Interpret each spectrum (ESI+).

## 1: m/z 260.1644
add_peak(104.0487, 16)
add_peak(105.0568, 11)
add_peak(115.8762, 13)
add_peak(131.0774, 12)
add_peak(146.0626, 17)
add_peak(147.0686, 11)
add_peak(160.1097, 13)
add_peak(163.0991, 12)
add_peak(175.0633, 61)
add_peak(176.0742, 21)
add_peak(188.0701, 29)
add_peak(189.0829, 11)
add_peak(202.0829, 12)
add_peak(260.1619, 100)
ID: [M+H]+ of C16H21NO2; best candidate, uncertain: 2-heptyl-3-hydroxy-4(1H)-Quinolone, CCCCCCCc1nc2ccccc2c(O)c1O. tR 8.7 min.

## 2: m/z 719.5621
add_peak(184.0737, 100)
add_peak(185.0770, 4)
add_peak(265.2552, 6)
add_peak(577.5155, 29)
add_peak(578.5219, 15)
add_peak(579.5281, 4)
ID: A weak lead: SM 34:1;O3, C39H79N2O7P, [M+H]+. This ion alone may not settle the call. Confidence 0.51. tR 9.0 min.
Fragment ions: 578.5219 C33H73NO4P+ loss of C6H7NO3

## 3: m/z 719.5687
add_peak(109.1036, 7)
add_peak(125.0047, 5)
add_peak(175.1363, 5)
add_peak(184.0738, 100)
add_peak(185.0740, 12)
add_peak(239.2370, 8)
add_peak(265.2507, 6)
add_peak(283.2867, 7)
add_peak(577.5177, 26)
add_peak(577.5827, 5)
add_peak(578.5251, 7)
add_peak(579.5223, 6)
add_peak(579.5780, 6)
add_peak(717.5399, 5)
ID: A weak lead: SM 34:1;O3, C39H79N2O7P, [M+H]+. Confidence 0.60. tR 9.7 min.
Fragment ions: 239.2370 C16H31O+ | 265.2507 C18H33O+ | 578.5251 C33H73NO4P+ loss of C6H7NO3 | 579.5780 C37H75N2O2+ loss of C2H5O5P

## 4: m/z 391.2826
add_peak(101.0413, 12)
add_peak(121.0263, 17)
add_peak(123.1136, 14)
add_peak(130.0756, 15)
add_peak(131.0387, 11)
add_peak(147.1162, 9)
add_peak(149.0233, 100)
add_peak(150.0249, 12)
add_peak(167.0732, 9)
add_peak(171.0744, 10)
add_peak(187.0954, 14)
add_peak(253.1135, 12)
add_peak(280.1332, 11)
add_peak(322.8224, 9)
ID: [M+H]+ of C24H38O4; a weak lead is Diisooctyl phthalate, CC(C)CCCCCOC(=O)c1ccccc1C(=O)OCCCCCC(C)C or something close to it. tR 9.7 min.

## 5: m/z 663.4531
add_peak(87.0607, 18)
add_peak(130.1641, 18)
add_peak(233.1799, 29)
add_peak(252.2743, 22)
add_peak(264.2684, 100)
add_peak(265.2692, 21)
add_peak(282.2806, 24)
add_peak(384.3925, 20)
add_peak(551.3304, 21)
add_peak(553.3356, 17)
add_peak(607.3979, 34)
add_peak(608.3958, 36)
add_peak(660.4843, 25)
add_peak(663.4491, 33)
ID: No annotation. tR 10.0 min.

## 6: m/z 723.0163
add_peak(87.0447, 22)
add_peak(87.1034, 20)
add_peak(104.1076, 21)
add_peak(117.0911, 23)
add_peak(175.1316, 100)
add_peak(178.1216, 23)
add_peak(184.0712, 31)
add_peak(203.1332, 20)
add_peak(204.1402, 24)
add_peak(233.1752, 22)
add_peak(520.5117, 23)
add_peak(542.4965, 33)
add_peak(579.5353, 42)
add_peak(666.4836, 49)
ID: Small ions: 104.1076 C5H14NO+, 87.0447 C4H7O2+. tR 10.6 min.

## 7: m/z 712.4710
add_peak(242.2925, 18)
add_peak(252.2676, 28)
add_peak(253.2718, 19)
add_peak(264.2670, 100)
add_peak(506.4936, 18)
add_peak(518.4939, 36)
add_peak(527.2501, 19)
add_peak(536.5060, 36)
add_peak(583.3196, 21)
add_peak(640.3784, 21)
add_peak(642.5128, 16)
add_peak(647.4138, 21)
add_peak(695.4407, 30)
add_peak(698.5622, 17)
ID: Precursor loses NH3 to 695.4407. Tentative formulas, best first: C37H66N3O10+ 0.20. tR 10.8 min.

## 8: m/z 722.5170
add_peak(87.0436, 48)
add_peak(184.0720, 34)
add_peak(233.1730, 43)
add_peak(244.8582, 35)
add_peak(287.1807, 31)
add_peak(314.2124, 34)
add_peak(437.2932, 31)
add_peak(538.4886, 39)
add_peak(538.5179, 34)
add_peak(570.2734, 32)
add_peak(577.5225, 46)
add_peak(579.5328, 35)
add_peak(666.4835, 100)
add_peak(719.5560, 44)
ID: Small ions: 87.0436 C4H7O2+. tR 10.8 min.

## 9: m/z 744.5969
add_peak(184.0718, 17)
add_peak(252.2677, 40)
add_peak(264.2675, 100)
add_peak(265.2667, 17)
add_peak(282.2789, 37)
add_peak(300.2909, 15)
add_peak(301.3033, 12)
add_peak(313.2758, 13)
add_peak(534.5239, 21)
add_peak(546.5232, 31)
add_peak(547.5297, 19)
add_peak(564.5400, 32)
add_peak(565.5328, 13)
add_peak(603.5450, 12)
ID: Ion C42H82NO9+, likely [M+H]+ of C42H81NO9; structure open. Confidence 0.95. tR 11.7 min.
Fragment ions: 252.2677 C17H34N+ | 264.2675 C18H34N+ | 282.2789 C18H36NO+ | 300.2909 C18H38NO2+ | 534.5239 C35H68NO2+ | 546.5232 C36H68NO2+ loss of C6H14O7 | 565.5328 C40H69O+ loss of C2H13NO8

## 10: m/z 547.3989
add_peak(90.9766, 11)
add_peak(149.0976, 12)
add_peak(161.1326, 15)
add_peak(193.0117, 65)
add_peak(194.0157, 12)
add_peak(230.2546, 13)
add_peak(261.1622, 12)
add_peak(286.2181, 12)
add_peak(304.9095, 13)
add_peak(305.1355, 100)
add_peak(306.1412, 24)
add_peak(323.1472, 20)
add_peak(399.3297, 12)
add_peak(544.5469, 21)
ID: Ion C33H55O6+, likely [M+H]+ of C33H54O6; structure open. Class: Benzene and substituted derivatives. Confidence 0.79. tR 12.0 min.
Fragment ions: 161.1326 C12H17+ | 193.0117 C9H5O5+ | 261.1622 C20H21+ | 305.1355 C17H21O5+ | 323.1472 C17H23O6+
Ranked candidates for C33H54O6 [M+H]+: Tris(2-ethylhexyl)trimellitate, CCCCC(CC)COC(=O)c1ccc(C(=O)OCC(CC)CCCC)c(C(=O)OCC(CC)CCCC)c1 0.21 | trioctyl benzene-1,2,4-tricarboxylate, CCCCCCCCOC(=O)c1ccc(C(=O)OCCCCCCCC)c(C(=O)OCCCCCCCC)c1 0.17 | tris(6-methylheptyl) benzene-1,2,4-tricarboxylate, CC(C)CCCCCOC(=O)c1ccc(C(=O)OCCCCCC(C)C)c(C(=O)OCCCCCC(C)C)c1 0.06 | CCCCCC(C)COC(=O)c1ccc(C(=O)OCCC(C)CCCC)c(C(=O)OCCCCC(C)CC)c1 0.03 | something else 0.53

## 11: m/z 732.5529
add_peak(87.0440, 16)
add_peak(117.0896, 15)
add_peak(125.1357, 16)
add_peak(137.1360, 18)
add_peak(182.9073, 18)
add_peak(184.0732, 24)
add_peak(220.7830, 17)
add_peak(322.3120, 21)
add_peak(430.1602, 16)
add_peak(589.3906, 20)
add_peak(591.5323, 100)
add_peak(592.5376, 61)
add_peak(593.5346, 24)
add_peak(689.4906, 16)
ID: Tentative composition C40H79NO8P+. tR 13.1 min.

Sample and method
Study organism: Homo sapiens
Mass spectrometer: maXis
Preparation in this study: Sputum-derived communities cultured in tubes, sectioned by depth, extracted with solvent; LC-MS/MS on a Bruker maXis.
Treatment: untreated
Material: sputum culture section
Title: 3D WinCF Tubes
Keywords: cystic fibrosis
Accession: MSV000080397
